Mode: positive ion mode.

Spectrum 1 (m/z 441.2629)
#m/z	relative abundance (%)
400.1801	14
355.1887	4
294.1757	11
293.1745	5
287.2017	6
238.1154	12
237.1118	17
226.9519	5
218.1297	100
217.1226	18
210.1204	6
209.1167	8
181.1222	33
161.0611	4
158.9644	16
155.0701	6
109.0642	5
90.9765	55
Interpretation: Ion formula probably C27H37O5+. A better scan would help confirm this. Estimated probability 0.89. It comes off at 630 s.
Peak formulas, by exact mass: 355.1887: C22H27O4+ (loss of C5H10O); 293.1745: C17H25O4+ (loss of C10H12O); 237.1118: C13H17O4+; 218.1297: C14H18O2+•; 217.1226: C14H17O2+; 209.1167: C12H17O3+; 181.1222: C11H17O2+; 155.0701: C8H11O3+; 109.0642: C7H9O+

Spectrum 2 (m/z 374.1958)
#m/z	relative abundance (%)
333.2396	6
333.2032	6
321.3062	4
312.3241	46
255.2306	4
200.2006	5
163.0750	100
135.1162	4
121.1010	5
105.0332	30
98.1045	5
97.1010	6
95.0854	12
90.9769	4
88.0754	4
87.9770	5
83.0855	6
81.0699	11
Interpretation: Ion formula probably C21H28NO5+. Estimated probability 0.82. It comes off at 627 s.
Peak formulas, by exact mass: 163.0750: C10H11O2+; 121.1010: C9H13+; 105.0332: C7H5O+; 97.1010: C7H13+; 95.0854: C7H11+; 83.0855: C6H11+; 81.0699: C6H9+

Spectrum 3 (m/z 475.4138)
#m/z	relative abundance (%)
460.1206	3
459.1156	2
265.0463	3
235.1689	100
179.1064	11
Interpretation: Ion formula probably C31H55O3+. Estimated probability 0.79. It comes off at 709 s.
Candidates for C31H54O3 [M+H]+, with the chance of each: 10% CCCC1=C(C(C)(C)CC(O)CCCC(C)CCCCCCCC(C)C)C(=O)C(C)=C(C)C1=O; 90% none of these
Peak formulas, by exact mass: 235.1689: C15H23O2+; 179.1064: C11H15O2+

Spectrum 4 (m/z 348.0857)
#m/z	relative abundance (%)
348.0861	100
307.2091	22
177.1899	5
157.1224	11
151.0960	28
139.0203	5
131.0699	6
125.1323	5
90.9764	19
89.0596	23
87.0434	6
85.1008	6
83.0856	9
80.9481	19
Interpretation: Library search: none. No formula scored well. By mass alone: 157.1224 C9H17O2+, 131.0699 C6H11O3+, 125.1323 C9H17+, 89.0596 C4H9O2+, 87.0434 C4H7O2+, 85.1008 C6H13+, 83.0856 C6H11+. It comes off at 653 s.

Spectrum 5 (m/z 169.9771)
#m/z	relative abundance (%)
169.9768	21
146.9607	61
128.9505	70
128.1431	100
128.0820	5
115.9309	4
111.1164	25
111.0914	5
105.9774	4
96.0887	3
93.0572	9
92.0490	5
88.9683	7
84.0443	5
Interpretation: Reads as inorganic or metal-containing ion. Estimated probability 0.80. It comes off at 592 s.

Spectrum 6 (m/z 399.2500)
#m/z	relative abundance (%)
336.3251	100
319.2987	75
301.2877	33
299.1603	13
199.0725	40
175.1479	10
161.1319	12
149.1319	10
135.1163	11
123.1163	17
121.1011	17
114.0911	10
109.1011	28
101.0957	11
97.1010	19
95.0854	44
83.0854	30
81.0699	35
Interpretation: Composition C18H40O7P+; not identified further. A better scan would help confirm this. Estimated probability 0.96. It comes off at 703 s.
Peak formulas, by exact mass: 299.1603: C12H28O6P+ (loss of C6H12O); 199.0725: C6H16O5P+; 175.1479: C13H19+; 161.1319: C12H17+; 149.1319: C11H17+; 135.1163: C10H15+; 123.1163: C9H15+; 121.1011: C9H13+; 109.1011: C8H13+; 101.0957: C6H13O+; 97.1010: C7H13+; 95.0854: C7H11+; 83.0854: C6H11+; 81.0699: C6H9+

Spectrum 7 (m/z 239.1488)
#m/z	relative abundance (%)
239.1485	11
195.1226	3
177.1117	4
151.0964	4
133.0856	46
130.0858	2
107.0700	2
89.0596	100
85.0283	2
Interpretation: [M+H]+ of C10H22O6; probably pentaethylene glycol, OCCOCCOCCOCCOCCO or a near isomer. Estimated probability 0.81. It comes off at 643 s.
Candidates for C10H22O6 [M+H]+, with the chance of each: 45% pentaethylene glycol, OCCOCCOCCOCCOCCO; 55% none of these
Peak formulas, by exact mass: 239.1485: C10H23O6+ (precursor); 177.1117: C8H17O4+ (loss of C2H6O2); 151.0964: C6H15O4+ (loss of C4H8O2); 133.0856: C6H13O3+ (loss of C4H10O3); 89.0596: C4H9O2+ (loss of C6H14O4)

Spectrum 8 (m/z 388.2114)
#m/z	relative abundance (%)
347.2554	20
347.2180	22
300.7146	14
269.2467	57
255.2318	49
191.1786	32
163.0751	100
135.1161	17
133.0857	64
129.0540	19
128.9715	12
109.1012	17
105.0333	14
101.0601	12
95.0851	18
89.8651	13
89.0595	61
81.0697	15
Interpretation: Ion formula probably C22H30NO5+. Estimated probability 0.81. It comes off at 627 s.
Peak formulas, by exact mass: 191.1786: C14H23+ (loss of C8H7NO5); 163.0751: C10H11O2+; 135.1161: C10H15+; 129.0540: C6H9O3+; 109.1012: C8H13+; 105.0333: C7H5O+; 101.0601: C5H9O2+; 95.0851: C7H11+; 81.0697: C6H9+

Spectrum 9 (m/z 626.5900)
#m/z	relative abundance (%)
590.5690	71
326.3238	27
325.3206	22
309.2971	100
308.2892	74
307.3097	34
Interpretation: Composition C38H77N2O4+; not identified further. The selected precursor is its M+1 isotope peak. It comes off at 727 s.

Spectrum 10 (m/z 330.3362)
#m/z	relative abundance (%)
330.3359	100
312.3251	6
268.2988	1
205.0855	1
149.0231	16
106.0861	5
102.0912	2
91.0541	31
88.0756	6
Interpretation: Composition C20H44NO2+; not identified further. It comes off at 629 s.

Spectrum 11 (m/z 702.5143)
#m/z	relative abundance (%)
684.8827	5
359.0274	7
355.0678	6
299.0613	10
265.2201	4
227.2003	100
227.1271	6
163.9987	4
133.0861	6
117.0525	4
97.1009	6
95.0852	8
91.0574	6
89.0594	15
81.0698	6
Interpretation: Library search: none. No formula scored well. By mass alone: 133.0861 C6H13O3+, 97.1009 C7H13+, 95.0852 C7H11+, 89.0594 C4H9O2+, 81.0698 C6H9+. It comes off at 700 s.

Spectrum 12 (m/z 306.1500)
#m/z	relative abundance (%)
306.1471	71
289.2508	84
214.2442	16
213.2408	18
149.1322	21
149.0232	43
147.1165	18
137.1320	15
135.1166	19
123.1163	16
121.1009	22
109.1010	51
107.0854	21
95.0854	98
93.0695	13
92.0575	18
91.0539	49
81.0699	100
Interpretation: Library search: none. No formula scored well. By mass alone: 149.1322 C11H17+, 147.1165 C11H15+, 137.1320 C10H17+, 123.1163 C9H15+, 121.1009 C9H13+, 109.1010 C8H13+, 107.0854 C8H11+, 95.0854 C7H11+, 93.0695 C7H9+, 91.0539 C7H7+, 81.0699 C6H9+. It comes off at 617 s.

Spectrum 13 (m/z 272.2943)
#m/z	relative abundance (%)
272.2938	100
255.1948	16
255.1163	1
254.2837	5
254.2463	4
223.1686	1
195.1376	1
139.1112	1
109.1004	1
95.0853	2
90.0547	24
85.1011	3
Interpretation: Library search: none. No formula scored well. Losses from the precursor: H2O to 254.2837. By mass alone: 85.1011 C6H13+. It comes off at 608 s.

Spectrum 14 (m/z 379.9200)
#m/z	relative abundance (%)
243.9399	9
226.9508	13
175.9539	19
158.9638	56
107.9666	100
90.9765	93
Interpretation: Reads as inorganic or metal-containing ion. Estimated probability 0.80. It comes off at 776 s.

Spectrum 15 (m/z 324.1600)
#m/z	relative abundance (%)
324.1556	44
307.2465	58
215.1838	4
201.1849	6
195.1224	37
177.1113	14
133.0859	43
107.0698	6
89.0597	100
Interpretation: Ion C15H27NNaO3S+, likely [M+Na]+ of C15H27NO3S; structure open. Class: Carboxylic acids and derivatives. Another ion of the same compound would help confirm this. Estimated probability 0.86. It comes off at 574 s.
Peak formulas, by exact mass: 201.1849: C12H25O2+ (loss of C3H2NNaOS); 107.0698: C4H11O3+

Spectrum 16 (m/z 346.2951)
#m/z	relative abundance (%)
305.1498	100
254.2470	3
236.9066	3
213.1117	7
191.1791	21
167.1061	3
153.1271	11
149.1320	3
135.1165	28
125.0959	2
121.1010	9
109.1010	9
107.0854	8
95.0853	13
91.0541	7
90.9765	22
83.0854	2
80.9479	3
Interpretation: Ion formula probably C19H40NO4+. This spectrum alone may not be enough to confirm it. Much of the strong signal is not assigned to this ion. It comes off at 578 s.

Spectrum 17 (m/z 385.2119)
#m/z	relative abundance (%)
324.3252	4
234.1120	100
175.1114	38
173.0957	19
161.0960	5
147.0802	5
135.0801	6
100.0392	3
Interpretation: Ion formula probably C22H29N2O4+. Estimated probability 0.61. It comes off at 599 s.
Peak formulas, by exact mass: 234.1120: C13H16NO3+ (loss of C9H13NO); 175.1114: C12H15O+; 173.0957: C12H13O+; 161.0960: C11H13O+; 147.0802: C10H11O+; 135.0801: C9H11O+

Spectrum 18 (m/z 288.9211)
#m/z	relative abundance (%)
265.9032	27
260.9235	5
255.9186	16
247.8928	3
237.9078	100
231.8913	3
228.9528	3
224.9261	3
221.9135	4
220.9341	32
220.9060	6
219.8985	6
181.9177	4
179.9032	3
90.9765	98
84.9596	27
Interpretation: Reads as inorganic or metal-containing ion. Estimated probability 0.80. It comes off at 815 s.

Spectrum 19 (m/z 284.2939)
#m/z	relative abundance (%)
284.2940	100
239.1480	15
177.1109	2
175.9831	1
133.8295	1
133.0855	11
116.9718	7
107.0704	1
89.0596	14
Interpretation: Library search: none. No formula scored well. It comes off at 707 s.

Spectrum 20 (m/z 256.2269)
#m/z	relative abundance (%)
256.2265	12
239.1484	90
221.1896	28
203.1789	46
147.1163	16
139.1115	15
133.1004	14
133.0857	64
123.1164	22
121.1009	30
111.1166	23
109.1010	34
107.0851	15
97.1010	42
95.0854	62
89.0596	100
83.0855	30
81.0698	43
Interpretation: Ion C15H30NO2+, likely [M+NH4]+ of C15H26O2; structure open. Estimated probability 0.80. It comes off at 576 s.
Peak formulas, by exact mass: 256.2265: C15H30NO2+ (precursor); 221.1896: C15H25O+ (loss of H2O + NH3); 203.1789: C15H23+ (loss of 2 H2O + NH3); 139.1115: C9H15O+ (loss of C6H15NO); 133.1004: C10H13+ (loss of C5H17NO2); 123.1164: C9H15+ (loss of C6H15NO2); 121.1009: C9H13+ (loss of C6H17NO2); 111.1166: C8H15+ (loss of C7H15NO2); 109.1010: C8H13+ (loss of C7H17NO2); 107.0851: C8H11+ (loss of C7H19NO2); 97.1010: C7H13+ (loss of C8H17NO2); 95.0854: C7H11+ (loss of C8H19NO2); 83.0855: C6H11+ (loss of C9H19NO2); 81.0698: C6H9+ (loss of C9H21NO2)
